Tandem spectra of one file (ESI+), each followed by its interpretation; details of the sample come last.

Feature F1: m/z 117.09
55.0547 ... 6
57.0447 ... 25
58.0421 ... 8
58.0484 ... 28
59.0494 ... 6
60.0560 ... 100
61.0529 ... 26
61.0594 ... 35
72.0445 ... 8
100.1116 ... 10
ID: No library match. Formula: undetermined. Small ions: 72.0445 C3H6NO+, 57.0447 C2H5N2+, 55.0547 C4H7+. RT 17.7 min.

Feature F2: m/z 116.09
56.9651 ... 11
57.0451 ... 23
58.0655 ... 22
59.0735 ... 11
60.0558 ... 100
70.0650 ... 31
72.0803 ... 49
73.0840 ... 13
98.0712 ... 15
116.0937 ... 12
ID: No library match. Formula: undetermined. RT 16.4 min.

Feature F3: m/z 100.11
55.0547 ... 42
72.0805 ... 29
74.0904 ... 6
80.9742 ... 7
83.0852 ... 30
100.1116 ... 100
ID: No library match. Formula: undetermined. Small ions: 83.0852 C6H11+, 72.0805 C4H10N+. RT 21.7 min.

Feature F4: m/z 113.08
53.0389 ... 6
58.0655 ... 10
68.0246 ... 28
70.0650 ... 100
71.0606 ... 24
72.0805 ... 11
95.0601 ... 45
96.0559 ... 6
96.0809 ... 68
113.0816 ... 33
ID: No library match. Formula: undetermined. RT 22.5 min.

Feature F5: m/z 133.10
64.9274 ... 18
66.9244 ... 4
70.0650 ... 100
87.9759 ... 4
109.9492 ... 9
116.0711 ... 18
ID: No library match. Formula: undetermined. RT 17.0 min.

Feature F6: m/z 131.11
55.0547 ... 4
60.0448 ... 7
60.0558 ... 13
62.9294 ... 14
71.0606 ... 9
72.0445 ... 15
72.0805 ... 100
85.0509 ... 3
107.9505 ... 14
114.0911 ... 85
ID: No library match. Formula: undetermined. RT 16.6 min.

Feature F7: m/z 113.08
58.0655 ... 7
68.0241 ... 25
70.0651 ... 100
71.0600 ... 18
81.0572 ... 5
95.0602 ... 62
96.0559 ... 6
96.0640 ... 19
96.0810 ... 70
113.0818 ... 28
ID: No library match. Formula: undetermined. Small ions: 71.0600 C3H7N2+, 68.0241 C2H2N3+. RT 18.1 min.

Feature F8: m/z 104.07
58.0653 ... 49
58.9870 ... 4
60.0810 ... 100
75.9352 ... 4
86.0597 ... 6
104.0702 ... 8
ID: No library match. Formula: undetermined. Small ions: 86.0597 C4H8NO+, 60.0810 C3H10N+, 58.0653 C3H8N+. RT 16.5 min.

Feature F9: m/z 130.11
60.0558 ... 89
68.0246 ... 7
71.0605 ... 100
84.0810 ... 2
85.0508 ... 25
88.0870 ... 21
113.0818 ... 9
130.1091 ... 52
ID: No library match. Formula: undetermined. Small ions: 113.0818 C4H9N4+, 88.0870 C3H10N3+, 71.0605 C3H7N2+. RT 18.2 min.

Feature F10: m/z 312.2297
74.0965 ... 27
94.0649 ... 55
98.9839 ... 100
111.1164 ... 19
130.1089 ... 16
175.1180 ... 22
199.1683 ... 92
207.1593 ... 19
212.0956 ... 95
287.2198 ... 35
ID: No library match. Formula: undetermined. Small ions: 111.1164 C8H15+, 94.0649 C6H8N+, 74.0965 C4H12N+. RT 19.5 min.

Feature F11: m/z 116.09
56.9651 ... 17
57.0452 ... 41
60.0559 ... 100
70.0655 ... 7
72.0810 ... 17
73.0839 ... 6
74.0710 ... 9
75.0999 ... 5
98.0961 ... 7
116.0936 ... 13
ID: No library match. Formula: undetermined. RT 19.3 min.

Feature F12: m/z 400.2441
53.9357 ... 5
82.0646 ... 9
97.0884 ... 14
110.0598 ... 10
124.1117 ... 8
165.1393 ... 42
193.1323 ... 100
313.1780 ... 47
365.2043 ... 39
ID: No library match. Formula: undetermined. Small ions: 124.1117 C8H14N+, 110.0598 C6H8NO+. RT 23.4 min.

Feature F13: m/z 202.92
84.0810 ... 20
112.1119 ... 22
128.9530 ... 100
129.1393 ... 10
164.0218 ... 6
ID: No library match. Formula: undetermined. RT 23.0 min.

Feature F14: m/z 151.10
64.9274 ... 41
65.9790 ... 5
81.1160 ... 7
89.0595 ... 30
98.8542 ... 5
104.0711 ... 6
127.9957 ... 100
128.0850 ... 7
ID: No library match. Formula: undetermined. RT 23.1 min.

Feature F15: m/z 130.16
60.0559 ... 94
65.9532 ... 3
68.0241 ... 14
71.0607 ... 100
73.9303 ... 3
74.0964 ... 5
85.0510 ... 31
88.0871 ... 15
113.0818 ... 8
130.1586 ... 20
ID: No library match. Formula: undetermined. RT 23.9 min.

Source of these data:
Sample origin: Homo sapiens
Instrument: Q Exactive
Sample metadata: extract: chloroform/methanol/water (1:3:1); smoking: NonSmoker; clinical group: resistant hypertension patients; material: urine; method: pHILIC, Q Exactive, positive mode MS/MS
Dataset: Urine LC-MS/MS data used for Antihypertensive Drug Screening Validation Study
